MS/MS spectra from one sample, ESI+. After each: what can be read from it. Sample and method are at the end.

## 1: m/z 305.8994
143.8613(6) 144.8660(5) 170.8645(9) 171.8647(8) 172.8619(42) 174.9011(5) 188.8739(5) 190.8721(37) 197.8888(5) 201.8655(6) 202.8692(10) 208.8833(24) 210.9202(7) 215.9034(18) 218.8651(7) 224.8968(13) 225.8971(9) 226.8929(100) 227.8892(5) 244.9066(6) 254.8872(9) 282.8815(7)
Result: Reads as inorganic or metal-containing ion. Confidence 0.80. Elutes at 12.3 min.

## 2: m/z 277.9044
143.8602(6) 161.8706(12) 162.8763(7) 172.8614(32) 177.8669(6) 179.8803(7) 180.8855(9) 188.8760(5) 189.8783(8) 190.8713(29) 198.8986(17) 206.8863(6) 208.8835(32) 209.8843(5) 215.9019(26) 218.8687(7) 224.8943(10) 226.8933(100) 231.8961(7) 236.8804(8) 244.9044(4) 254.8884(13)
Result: Reads as inorganic or metal-containing ion. Confidence 0.80. Elutes at 12.4 min.

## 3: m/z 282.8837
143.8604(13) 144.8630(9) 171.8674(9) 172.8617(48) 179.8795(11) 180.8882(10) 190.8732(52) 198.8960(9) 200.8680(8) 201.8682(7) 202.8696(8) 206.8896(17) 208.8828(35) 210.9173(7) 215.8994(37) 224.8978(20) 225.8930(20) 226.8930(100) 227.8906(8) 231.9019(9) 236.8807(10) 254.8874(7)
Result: Reads as inorganic or metal-containing ion. Confidence 0.80. Elutes at 12.4 min.

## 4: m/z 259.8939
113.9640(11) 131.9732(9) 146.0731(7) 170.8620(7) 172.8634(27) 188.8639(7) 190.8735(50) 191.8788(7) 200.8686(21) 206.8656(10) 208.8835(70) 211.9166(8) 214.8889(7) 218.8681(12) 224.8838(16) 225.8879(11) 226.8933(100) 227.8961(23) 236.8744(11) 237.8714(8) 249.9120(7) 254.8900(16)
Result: Reads as inorganic or metal-containing ion. Confidence 0.80. Elutes at 12.3 min.

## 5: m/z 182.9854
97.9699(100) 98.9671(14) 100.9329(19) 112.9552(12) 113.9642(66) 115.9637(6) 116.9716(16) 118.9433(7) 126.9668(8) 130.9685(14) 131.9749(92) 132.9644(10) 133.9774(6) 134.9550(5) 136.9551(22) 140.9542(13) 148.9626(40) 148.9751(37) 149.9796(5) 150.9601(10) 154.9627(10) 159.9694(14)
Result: Reads as inorganic or metal-containing ion. Confidence 0.80. Elutes at 12.5 min.

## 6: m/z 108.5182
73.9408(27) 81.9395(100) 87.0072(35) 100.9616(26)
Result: Reads as inorganic or metal-containing ion. This scan alone may not settle the call. Confidence 0.78. Elutes at 12.5 min.

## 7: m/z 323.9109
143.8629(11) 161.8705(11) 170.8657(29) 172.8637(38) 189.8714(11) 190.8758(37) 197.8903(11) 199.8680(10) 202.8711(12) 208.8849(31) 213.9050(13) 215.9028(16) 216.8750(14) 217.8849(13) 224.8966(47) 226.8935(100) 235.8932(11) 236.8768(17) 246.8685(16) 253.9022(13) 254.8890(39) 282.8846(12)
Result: Reads as inorganic or metal-containing ion. This scan alone may not settle the call. Confidence 0.78. Elutes at 12.4 min.

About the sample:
Species: Mus musculus
Instrument: impact
This injection: extract: methanol-water (1:1); health: healthy; method: C18 RP-UHPLC, Bruker Maxis Impact, positive ESI; material: caecum tissue
Title: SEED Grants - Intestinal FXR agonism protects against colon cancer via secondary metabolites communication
